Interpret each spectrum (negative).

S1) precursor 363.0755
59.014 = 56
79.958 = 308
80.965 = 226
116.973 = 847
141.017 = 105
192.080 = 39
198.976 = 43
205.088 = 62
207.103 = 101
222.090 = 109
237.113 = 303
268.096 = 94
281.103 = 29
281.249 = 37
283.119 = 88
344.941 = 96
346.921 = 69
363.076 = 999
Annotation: Best ion formula, uncertain: C14H19O9S-.
Assigned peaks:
- 59.014 C2H3O2-
- 80.965 HO3S-
- 205.088 C12H13O3- loss of C2H6O6S
- 207.103 C12H15O3- loss of C2H4O6S
- 222.090 C12H14O4-•
- 237.113 C13H17O4- loss of CH2O5S
- 268.096 C13H16O6-•
- 283.119 C14H19O6- loss of SO3
- 363.076 C14H19O9S- (precursor)

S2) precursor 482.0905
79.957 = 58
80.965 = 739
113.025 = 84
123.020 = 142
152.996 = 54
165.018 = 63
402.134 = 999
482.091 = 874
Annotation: Best ion formula, uncertain: C19H21ClN5O6S-.
Ranked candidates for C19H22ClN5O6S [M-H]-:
- O=c1n(CCCN2CCN(c3ccc(OS(=O)(=O)O)c(Cl)c3)CC2)nc2n1C=CC1OC21 (in silico): 0.20
- something else: 0.80
Assigned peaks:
- 80.965 HO3S-
- 113.025 C5H5O3-
- 123.020 C5H3N2O2-
- 152.996 C4H6ClO4-
- 402.134 C19H21ClN5O3- loss of SO3
- 482.091 C19H21ClN5O6S- (precursor)

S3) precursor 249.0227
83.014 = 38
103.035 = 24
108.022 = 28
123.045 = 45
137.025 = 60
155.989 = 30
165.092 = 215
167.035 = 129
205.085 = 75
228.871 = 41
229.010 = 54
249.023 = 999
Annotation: Best ion formula, uncertain: C12H9O4S-.

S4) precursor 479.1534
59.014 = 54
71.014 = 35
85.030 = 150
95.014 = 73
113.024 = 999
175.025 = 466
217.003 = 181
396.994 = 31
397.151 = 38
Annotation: Unknown.

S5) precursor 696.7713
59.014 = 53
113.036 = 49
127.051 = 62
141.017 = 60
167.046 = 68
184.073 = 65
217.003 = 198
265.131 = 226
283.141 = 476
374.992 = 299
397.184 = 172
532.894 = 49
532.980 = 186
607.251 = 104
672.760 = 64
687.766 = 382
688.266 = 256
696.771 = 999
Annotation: No confident match or formula.

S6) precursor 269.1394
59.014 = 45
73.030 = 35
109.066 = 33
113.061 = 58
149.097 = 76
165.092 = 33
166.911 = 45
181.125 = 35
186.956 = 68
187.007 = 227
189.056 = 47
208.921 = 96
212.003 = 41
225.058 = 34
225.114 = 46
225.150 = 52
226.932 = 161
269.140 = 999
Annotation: Best ion formula, uncertain: C14H21O5-.

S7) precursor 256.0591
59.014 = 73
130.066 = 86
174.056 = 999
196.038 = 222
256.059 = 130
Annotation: Neutral losses: C2H4O2 to 196.038.

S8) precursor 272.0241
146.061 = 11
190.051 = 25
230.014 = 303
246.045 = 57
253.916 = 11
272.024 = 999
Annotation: Tentative formulas, best first: C10H10NO6S- (score 0.37, explains 73%). Neutral losses: C2H2O to 230.014.

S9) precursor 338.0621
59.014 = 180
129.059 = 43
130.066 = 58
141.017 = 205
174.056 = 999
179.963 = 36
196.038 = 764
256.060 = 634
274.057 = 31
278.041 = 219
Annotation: Tentative formulas, best first: C13H12N3O8- (score 0.23, explains 78%). Neutral losses: C2H4O2 to 278.041.

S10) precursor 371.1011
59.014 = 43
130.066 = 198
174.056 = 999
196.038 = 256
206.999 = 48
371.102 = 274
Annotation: Tentative formulas, best first: C15H20N2O7P- (score 0.12, explains 69%).

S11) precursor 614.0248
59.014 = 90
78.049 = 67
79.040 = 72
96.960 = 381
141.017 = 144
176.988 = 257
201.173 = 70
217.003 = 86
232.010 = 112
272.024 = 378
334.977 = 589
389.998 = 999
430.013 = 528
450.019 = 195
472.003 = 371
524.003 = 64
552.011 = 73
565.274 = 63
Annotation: Unassigned.

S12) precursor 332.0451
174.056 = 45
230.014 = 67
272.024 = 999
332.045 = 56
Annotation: Tentative formulas, best first: C12H16NO6P2- (score 0.12, explains 100%). Neutral losses: C2H4O2 to 272.024.

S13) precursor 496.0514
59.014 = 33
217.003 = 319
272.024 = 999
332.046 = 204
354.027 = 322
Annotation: Tentative formulas, best first: C15H18N3O14S- (score 0.13, explains 84%).

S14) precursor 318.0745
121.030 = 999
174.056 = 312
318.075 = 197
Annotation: Tentative formulas, best first: C12H17NO7P- (score 0.83, explains 100%). Top candidate: [M-H]- of C12H18NO7P. Assuming C12H17NO7P-: main product ions: 174.056 C10H8NO2-, 121.030 C7H5O2-.

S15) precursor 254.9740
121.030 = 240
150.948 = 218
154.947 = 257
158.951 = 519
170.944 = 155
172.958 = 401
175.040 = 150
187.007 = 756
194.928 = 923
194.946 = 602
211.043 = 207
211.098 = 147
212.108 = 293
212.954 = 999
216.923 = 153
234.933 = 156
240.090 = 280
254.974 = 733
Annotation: No annotation.
